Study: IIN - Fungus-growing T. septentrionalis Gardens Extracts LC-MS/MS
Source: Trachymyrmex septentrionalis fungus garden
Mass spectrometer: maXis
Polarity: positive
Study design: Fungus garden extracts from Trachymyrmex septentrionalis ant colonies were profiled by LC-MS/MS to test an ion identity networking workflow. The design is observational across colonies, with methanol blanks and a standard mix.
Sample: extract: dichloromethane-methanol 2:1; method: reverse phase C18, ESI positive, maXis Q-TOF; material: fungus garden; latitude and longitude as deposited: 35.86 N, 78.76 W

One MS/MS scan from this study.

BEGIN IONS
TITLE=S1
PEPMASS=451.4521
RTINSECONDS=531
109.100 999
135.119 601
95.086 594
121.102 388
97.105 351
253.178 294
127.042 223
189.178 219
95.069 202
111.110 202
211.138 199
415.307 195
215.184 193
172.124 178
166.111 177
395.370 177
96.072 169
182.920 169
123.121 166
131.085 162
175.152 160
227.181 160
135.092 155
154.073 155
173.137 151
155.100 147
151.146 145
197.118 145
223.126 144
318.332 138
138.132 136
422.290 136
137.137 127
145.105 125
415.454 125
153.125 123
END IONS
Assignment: By mass alone: 131.085 C10H11+, 121.102 C9H13+, 95.086 C7H11+.
